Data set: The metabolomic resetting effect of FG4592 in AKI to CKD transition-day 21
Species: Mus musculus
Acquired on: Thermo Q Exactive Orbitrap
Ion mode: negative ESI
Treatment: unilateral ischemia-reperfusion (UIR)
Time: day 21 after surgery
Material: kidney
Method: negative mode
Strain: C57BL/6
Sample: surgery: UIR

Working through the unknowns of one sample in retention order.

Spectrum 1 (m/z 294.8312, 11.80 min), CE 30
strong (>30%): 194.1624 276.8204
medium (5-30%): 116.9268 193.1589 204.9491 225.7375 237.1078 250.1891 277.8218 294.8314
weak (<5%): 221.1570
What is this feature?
Reads as inorganic or metal-containing ion.

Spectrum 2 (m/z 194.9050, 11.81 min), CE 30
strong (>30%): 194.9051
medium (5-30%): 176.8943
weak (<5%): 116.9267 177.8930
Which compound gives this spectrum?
Reads as inorganic or metal-containing ion.

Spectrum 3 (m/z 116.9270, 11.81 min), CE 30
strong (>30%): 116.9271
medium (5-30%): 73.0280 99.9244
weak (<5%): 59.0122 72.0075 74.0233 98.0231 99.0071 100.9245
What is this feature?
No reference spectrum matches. No formula scored well.

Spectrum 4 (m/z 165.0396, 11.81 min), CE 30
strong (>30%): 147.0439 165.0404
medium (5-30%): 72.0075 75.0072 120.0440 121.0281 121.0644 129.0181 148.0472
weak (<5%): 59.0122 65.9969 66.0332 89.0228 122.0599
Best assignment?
The ion is C5H9O6-. The spectrum may be mixed.

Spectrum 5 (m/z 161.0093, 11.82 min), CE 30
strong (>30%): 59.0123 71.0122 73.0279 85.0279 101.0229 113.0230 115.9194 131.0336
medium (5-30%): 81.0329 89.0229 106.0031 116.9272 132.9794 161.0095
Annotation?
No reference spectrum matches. No formula scored well. By mass alone: 89.0229 C3H5O3-, 73.0279 C3H5O2-, 71.0122 C3H3O2-, 59.0123 C2H3O2-. The spectrum may be mixed.

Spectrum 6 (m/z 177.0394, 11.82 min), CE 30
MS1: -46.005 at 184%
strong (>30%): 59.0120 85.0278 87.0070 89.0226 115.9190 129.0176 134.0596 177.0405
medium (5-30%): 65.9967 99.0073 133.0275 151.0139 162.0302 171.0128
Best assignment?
The ion is C6H9O6-.
Peaks: 59.0120 C2H3O2-; 85.0278 C4H5O2-; 87.0070 C3H3O3-; 89.0226 C3H5O3-; 99.0073 C4H3O3-; 129.0176 C5H5O4-; 177.0405 C6H9O6- (precursor)

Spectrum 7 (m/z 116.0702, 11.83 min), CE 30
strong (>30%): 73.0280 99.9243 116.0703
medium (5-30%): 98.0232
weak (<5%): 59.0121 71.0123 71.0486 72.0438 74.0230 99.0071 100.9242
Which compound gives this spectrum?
The ion is C5H10NO2-. The spectrum may be mixed.

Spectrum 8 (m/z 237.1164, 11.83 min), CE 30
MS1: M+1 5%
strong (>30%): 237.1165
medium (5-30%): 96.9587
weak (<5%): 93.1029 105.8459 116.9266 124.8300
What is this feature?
Best ion formula, uncertain: C10H21O4S-.
Structure candidates for C10H22O4S [M-H]-, most likely first: decyl hydrogen sulfate, CCCCCCCCCCOS(=O)(=O)O 30%; not listed 70%
Peaks: 96.9587 HO4S-; 237.1165 C10H21O4S- (precursor)

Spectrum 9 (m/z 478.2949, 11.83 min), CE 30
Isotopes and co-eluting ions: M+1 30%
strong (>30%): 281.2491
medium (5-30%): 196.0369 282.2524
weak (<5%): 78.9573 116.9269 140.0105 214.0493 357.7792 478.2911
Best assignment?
A weak lead: LPE 18:1, C23H46NO7P, [M-H]-.
Peaks: 281.2491 C18H33O2-; 478.2911 C23H45NO7P- (precursor)

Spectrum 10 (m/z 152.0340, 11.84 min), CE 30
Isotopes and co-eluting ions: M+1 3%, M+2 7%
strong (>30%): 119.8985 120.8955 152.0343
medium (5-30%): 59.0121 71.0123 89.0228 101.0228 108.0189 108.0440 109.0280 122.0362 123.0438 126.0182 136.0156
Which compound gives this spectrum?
Best ion formula, uncertain: C7H6NO3-.

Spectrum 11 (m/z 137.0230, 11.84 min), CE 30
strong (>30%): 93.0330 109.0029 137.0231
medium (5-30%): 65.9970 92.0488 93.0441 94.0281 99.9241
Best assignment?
Best ion formula, uncertain: C7H5O3-. A better scan would help confirm this. The spectrum may be mixed.

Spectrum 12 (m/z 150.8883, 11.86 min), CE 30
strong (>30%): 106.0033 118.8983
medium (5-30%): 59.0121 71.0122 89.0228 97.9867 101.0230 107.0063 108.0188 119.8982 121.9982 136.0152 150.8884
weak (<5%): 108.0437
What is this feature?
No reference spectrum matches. No formula scored well. The spectrum may be mixed.

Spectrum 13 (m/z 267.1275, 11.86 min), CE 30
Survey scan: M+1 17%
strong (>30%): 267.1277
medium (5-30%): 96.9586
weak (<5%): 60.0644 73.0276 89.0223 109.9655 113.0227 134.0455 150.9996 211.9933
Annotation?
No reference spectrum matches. Tentative formulas, best first: C11H23O5S- 0.25. By mass alone: 89.0223 C3H5O3-, 73.0276 C3H5O2-.

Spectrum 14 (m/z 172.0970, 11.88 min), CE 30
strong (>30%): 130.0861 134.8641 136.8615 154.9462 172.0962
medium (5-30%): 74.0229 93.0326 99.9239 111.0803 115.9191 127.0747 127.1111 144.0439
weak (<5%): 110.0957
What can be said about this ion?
C8H14NO3-; most likely C8H15NO3 as [M-H]-. No structure assigned. Much of the strong signal is not assigned to this ion. The spectrum may be mixed.

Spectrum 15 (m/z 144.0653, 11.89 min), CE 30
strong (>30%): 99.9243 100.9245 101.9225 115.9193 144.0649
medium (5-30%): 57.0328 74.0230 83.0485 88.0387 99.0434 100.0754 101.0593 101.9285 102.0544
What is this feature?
C6H10NO3-; most likely C6H11NO3 as [M-H]-. No structure assigned. Much of the strong signal is not assigned to this ion. The spectrum may be mixed.

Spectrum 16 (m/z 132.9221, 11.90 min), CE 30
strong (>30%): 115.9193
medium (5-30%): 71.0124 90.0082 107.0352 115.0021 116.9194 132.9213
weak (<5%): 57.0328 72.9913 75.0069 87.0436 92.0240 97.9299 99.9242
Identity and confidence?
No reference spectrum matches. No formula scored well. The spectrum may be mixed.

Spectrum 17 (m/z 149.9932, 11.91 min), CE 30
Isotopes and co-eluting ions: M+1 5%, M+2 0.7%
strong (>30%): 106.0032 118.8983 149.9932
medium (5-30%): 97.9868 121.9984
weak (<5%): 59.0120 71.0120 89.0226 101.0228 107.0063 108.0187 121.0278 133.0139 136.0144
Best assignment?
C5N3O3-; most likely C5HN3O3 as [M-H]-. No structure assigned.
Structure candidates for C5HN3O3 [M-H]-, most likely first: [1,3]oxazolo[5,4-d]pyrimidine-2,5-dione, O=C1N=CC2=NC(=O)OC2=N1 6%; [1,2]oxazolo[3,4-d]pyridazine-3,7-dione, O=C1N=NC=C2C(=O)ON=C12 5%; not listed 89%
Peaks: 106.0032 C4N3O-; 121.9984 C4N3O2-; 149.9932 C5N3O3- (precursor)

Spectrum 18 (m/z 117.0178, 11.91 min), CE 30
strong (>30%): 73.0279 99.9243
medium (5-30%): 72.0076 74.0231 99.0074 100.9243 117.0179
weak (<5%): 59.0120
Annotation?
Tentatively Succinic acid, O=C(O)CCC(=O)O (C4H6O4, [M-H]-). The spectrum may be mixed.

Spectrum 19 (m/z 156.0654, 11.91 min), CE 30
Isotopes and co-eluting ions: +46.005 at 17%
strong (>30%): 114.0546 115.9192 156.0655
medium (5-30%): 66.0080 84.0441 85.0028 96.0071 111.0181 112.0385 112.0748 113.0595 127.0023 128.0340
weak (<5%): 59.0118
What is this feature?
Best ion formula, uncertain: C7H10NO3-.

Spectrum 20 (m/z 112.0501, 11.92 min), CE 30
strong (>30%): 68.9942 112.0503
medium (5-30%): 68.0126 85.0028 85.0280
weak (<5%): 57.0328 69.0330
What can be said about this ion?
Best ion formula, uncertain: C4H6N3O-. The spectrum may be mixed.

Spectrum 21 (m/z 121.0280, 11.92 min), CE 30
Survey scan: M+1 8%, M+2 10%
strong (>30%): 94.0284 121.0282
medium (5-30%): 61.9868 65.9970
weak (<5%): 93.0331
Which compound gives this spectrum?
Best ion formula, uncertain: C7H5O2-.

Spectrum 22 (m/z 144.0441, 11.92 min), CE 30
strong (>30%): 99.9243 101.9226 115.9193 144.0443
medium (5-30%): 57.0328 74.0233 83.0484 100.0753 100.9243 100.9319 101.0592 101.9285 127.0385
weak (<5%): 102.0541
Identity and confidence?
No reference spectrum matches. No formula scored well. The spectrum may be mixed.

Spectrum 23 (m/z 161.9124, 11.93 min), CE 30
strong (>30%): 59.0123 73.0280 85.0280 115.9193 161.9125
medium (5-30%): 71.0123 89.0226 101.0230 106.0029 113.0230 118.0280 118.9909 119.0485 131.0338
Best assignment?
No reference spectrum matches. No formula scored well. The spectrum may be mixed.

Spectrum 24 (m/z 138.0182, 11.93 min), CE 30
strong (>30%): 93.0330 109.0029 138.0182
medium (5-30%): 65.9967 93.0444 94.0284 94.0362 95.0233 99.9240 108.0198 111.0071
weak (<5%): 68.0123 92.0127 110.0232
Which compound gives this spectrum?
C6H4NO3-; most likely C6H5NO3 as [M-H]-. No structure assigned. The spectrum may be mixed.

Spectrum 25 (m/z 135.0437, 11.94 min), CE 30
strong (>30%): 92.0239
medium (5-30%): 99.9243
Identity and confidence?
C8H7O2-; most likely C8H8O2 as [M-H]-. No structure assigned. The spectrum may be mixed.

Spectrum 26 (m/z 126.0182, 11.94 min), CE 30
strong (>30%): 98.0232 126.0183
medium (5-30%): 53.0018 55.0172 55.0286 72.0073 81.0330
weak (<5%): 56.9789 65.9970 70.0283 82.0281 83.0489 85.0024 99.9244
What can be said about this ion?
C5H4NO3-; most likely C5H5NO3 as [M-H]-. No structure assigned. The spectrum may be mixed.
Peaks: 53.0018 C3HO-; 55.0172 C3H3O-; 65.9970 C3NO-; 70.0283 C3H4NO-; 72.0073 C2H2NO2-; 82.0281 C4H4NO-; 98.0232 C4H4NO2-; 126.0183 C5H4NO3- (precursor)

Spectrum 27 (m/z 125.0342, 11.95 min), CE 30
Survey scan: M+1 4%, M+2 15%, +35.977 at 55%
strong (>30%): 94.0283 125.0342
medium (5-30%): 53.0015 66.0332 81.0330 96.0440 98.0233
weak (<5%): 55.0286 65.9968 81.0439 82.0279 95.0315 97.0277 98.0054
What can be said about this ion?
C5H5N2O2-; most likely C5H6N2O2 as [M-H]-. No structure assigned.

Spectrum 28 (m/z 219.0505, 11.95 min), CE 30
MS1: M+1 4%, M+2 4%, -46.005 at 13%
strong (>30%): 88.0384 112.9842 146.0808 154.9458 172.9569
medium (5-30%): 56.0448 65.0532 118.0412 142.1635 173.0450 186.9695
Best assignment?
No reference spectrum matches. No formula scored well. Neutral losses: CH2O2 to 173.0450. By mass alone: 88.0384 C3H6NO2-.

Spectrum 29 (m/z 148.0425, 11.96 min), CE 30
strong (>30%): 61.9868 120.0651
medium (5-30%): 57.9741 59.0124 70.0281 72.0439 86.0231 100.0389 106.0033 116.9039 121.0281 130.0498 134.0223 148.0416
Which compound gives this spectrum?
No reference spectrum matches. No formula scored well. Neutral losses: CH4S to 100.0389. By mass alone: 86.0231 C3H4NO2-, 72.0439 C3H6NO-, 70.0281 C3H4NO-, 59.0124 C2H3O2-.
